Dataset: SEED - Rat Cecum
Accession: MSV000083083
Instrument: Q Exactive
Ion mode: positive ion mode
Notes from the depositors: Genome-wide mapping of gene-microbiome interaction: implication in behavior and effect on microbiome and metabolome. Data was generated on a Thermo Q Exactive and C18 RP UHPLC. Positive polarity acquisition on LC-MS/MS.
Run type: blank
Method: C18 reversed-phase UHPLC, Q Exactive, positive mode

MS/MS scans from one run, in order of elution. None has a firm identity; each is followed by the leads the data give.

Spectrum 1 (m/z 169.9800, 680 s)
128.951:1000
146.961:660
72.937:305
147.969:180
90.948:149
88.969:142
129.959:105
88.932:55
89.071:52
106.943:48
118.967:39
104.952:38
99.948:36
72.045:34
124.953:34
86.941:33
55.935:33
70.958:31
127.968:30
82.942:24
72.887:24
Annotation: Reads as inorganic or metal-containing ion. (p = 0.80)

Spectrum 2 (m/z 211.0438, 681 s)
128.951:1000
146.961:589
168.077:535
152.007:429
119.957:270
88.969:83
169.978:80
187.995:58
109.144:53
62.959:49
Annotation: Reads as inorganic or metal-containing ion. (p = 0.80)

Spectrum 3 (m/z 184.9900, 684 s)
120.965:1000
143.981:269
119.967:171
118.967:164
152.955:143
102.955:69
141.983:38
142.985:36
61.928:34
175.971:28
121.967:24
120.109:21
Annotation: Reads as inorganic or metal-containing ion. (p = 0.80)

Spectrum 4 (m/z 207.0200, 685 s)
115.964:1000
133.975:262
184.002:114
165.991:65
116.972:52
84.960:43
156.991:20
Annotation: Reads as inorganic or metal-containing ion. This scan alone may not settle the call. (p = 0.78)

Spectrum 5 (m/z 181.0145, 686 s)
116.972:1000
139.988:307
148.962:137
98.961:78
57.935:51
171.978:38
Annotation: Reads as inorganic or metal-containing ion. (p = 0.80)

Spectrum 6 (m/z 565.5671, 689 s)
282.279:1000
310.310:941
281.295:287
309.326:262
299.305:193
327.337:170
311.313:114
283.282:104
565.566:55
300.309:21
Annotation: [M+H]+ of C36H72N2O2; a weak lead is N-[2-(hexadecanoylamino)ethyl]octadecanamide, CCCCCCCCCCCCCCCCCC(=O)NCCNC(=O)CCCCCCCCCCCCCCC or something close to it. (p = 0.52).
Peak formulas, by exact mass: 281.295: C18H37N2+; 282.279: C18H36NO+; 299.305: C18H39N2O+; 309.326: C20H41N2+; 310.310: C20H40NO+; 327.337: C20H43N2O+; 565.566: C36H73N2O2+ (precursor)
Structure candidates for C36H72N2O2 [M+H]+, most likely first: 0.43 N-[2-(hexadecanoylamino)ethyl]octadecanamide, CCCCCCCCCCCCCCCCCC(=O)NCCNC(=O)CCCCCCCCCCCCCCC; 0.57 not listed

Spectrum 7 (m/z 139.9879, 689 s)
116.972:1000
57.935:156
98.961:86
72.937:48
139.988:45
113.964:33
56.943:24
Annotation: Reads as inorganic or metal-containing ion. (p = 0.80)

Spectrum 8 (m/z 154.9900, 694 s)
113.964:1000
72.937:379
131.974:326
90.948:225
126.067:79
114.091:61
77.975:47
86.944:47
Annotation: Reads as inorganic or metal-containing ion. (p = 0.80)

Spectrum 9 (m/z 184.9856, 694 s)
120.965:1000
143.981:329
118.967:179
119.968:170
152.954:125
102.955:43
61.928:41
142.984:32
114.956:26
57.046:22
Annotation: Reads as inorganic or metal-containing ion. (p = 0.80)

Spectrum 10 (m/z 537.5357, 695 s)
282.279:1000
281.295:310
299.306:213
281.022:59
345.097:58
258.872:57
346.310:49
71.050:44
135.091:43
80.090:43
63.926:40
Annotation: [M+H]+ of C34H68N2O2; a weak lead is N-[2-(hexadecanoylamino)ethyl]hexadecanamide, CCCCCCCCCCCCCCCC(=O)NCCNC(=O)CCCCCCCCCCCCCCC or something close to it. (p = 0.50).
Peak formulas, by exact mass: 135.091: C8H11N2+; 281.295: C18H37N2+; 282.279: C18H36NO+; 299.306: C18H39N2O+
Structure candidates for C34H68N2O2 [M+H]+, most likely first: 0.41 N-[2-(hexadecanoylamino)ethyl]hexadecanamide, CCCCCCCCCCCCCCCC(=O)NCCNC(=O)CCCCCCCCCCCCCCC; 0.04 2-hexyl-N-[2-(2-hexyldecanoylamino)ethyl]decanamide, CCCCCCCCC(CCCCCC)C(=O)NCCNC(=O)C(CCCCCC)CCCCCCCC; 0.55 not listed

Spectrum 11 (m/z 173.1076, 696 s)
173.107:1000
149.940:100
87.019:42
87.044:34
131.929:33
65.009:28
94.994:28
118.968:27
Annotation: Reads as inorganic or metal-containing ion. This scan alone may not settle the call. (p = 0.78)

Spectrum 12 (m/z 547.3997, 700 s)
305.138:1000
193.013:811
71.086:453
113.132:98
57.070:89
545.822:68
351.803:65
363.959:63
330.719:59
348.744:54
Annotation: Ion C33H55O6+, likely [M+H]+ of C33H54O6; structure open. (p = 0.99).
Peak formulas, by exact mass: 57.070: C4H9+; 71.086: C5H11+; 113.132: C8H17+; 193.013: C9H5O5+; 305.138: C17H21O5+
Structure candidates for C33H54O6 [M+H]+, most likely first: 0.30 Tris(2-ethylhexyl)trimellitate, CCCCC(CC)COC(=O)c1ccc(C(=O)OCC(CC)CCCC)c(C(=O)OCC(CC)CCCC)c1; 0.12 tris(6-methylheptyl) benzene-1,2,4-tricarboxylate, CC(C)CCCCCOC(=O)c1ccc(C(=O)OCCCCCC(C)C)c(C(=O)OCCCCCC(C)C)c1; 0.11 trioctyl benzene-1,2,4-tricarboxylate, CCCCCCCCOC(=O)c1ccc(C(=O)OCCCCCCCC)c(C(=O)OCCCCCCCC)c1; 0.04 tris(2-ethylhexyl) benzene-1,2,3-tricarboxylate, CCCCC(CC)COC(=O)c1cccc(C(=O)OCC(CC)CCCC)c1C(=O)OCC(CC)CCCC; 0.04 tris(6-methylheptyl) benzene-1,2,3-tricarboxylate, CC(C)CCCCCOC(=O)c1cccc(C(=O)OCCCCCC(C)C)c1C(=O)OCCCCCC(C)C; 0.39 not listed

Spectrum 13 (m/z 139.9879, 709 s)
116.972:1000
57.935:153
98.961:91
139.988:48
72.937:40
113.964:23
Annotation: Reads as inorganic or metal-containing ion. (p = 0.80)

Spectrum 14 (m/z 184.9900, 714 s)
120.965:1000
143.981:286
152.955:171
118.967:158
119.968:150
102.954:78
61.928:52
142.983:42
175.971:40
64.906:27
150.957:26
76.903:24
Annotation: Reads as inorganic or metal-containing ion. (p = 0.80)

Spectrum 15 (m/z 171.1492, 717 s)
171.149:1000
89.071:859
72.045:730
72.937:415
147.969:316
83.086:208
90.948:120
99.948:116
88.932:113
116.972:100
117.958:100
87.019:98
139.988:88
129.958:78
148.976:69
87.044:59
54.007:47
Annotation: Best ion formula, uncertain: C9H19N2O+. This spectrum alone may not be enough to confirm it. (p = 0.76).
Peak formulas, by exact mass: 72.045: C3H6NO+; 83.086: C6H11+; 89.071: C3H9N2O+; 171.149: C9H19N2O+ (precursor)
Structure candidates for C9H18N2O [M+H]+, most likely first: 0.42 3-Cyclohexyl-1,1-dimethylurea, CN(C)C(=O)NC1CCCCC1; 0.58 not listed

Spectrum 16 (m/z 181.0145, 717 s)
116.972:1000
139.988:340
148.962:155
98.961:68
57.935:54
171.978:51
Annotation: Reads as inorganic or metal-containing ion. (p = 0.80)

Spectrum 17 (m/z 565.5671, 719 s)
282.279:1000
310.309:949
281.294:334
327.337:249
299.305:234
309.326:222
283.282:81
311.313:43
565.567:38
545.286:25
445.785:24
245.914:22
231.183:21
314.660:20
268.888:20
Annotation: [M+H]+ of C36H72N2O2; a weak lead is N-[2-(hexadecanoylamino)ethyl]octadecanamide, CCCCCCCCCCCCCCCCCC(=O)NCCNC(=O)CCCCCCCCCCCCCCC or something close to it. Likely class: Fatty Acyls. (p = 0.52).
Peak formulas, by exact mass: 281.294: C18H37N2+; 282.279: C18H36NO+; 299.305: C18H39N2O+; 309.326: C20H41N2+; 310.309: C20H40NO+; 327.337: C20H43N2O+; 565.567: C36H73N2O2+ (precursor)
Structure candidates for C36H72N2O2 [M+H]+, most likely first: 0.43 N-[2-(hexadecanoylamino)ethyl]octadecanamide, CCCCCCCCCCCCCCCCCC(=O)NCCNC(=O)CCCCCCCCCCCCCCC; 0.57 not listed
